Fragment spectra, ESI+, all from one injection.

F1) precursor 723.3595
**large [above 20% of base peak]** 70.065 [C4H8N+],72.081 [C4H10N+],84.044 [C4H6NO+],84.081 [C5H10N+],86.097 [C5H12N+],120.081 [C8H10N+],129.102 [C6H13N2O+]
**medium [5-20%]** 102.055 [C4H8NO2+],110.071 [C5H8N3+],229.118
Best ion formula, uncertain: C33H51N6O12+. RT = 2.6 min

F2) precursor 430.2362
**large [above 20% of base peak]** 273.123 [C15H17N2O3+]
**medium [5-20%]** 70.065 [C4H8N+],72.081 [C4H10N+],86.096 [C5H12N+],255.112 [C15H15N2O2+],274.126
**small [below 5%]** 430.239
Best ion formula, uncertain: C23H32N3O5+. This scan alone may not settle the call. RT = 2.6 min

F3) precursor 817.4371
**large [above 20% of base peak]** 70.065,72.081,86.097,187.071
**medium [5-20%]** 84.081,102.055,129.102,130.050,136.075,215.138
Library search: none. No confident formula. Fragments with one fitting formula: 130.050 C5H8NO3+, 102.055 C4H8NO2+, 86.097 C5H12N+, 84.081 C5H10N+, 72.081 C4H10N+, 70.065 C4H8N+. RT = 2.6 min

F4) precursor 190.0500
**large [above 20% of base peak]** 162.055 [C9H8NO2+],190.050 [C10H8NO3+ (precursor)]
**medium [5-20%]** 163.058,167.977
**small [below 5%]** 139.982
[M+H]+ of C10H7NO3; probably Kynurenic acid, O=C(O)c1cc(=O)c2ccccc2[nH]1 or a near isomer. Class: Quinolines and derivatives. RT = 2.6 min.
Structure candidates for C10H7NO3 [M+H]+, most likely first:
  Kynurenic acid, O=C(O)c1cc(=O)c2ccccc2[nH]1: 0.38
  none of these: 0.62

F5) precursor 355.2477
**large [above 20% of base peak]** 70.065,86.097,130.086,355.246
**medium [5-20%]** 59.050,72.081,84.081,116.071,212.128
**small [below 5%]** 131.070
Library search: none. No confident formula. Fragments with one fitting formula: 116.071 C5H10NO2+, 86.097 C5H12N+, 84.081 C5H10N+, 72.081 C4H10N+, 70.065 C4H8N+, 59.050 C3H7O+. RT = 2.6 min

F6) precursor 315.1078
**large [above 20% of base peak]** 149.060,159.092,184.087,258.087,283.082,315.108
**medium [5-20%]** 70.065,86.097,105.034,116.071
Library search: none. Candidate ion formulas, none certain: C15H15N4O4+ 0.23. Losses from the precursor: CH4O to 283.082. Fragments with one fitting formula: 116.071 C5H10NO2+, 86.097 C5H12N+, 70.065 C4H8N+. RT = 2.6 min

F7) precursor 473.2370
**large [above 20% of base peak]** 70.065 [C4H8N+],72.081 [C4H10N+],86.096 [C5H12N+],211.108 [C10H15N2O3+]
**medium [5-20%]** 84.081 [C5H10N+],116.070 [C5H10NO2+],120.081 [C8H10N+],183.113 [C9H15N2O2+],313.154 [C18H21N2O3+],330.181 [C18H24N3O3+]
Ion C24H33N4O6+, likely [M+H]+ of C24H32N4O6; structure open. This scan alone may not settle the call. RT = 2.6 min

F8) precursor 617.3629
**large [above 20% of base peak]** 70.065 [C4H8N+],72.081 [C4H10N+],86.096 [C5H12N+],244.129 [C10H18N3O4+],272.123 [C11H18N3O5+]
**medium [5-20%]** 84.081 [C5H10N+],120.081 [C8H10N+],129.102 [C6H13N2O+],147.077 [C5H11N2O3+],215.139 [C10H19N2O3+]
Ion C31H49N6O7+, likely [M+H]+ of C31H48N6O7; structure open. This scan alone may not settle the call. RT = 2.6 min

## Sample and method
Organism: Mus musculus
Acquired on: Q Exactive
Study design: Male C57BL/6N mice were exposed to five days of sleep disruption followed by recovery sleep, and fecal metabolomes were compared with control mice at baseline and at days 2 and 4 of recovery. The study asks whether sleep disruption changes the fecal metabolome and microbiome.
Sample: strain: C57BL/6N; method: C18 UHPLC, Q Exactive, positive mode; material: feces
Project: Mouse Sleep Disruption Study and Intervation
Keywords: Sleep Disruption
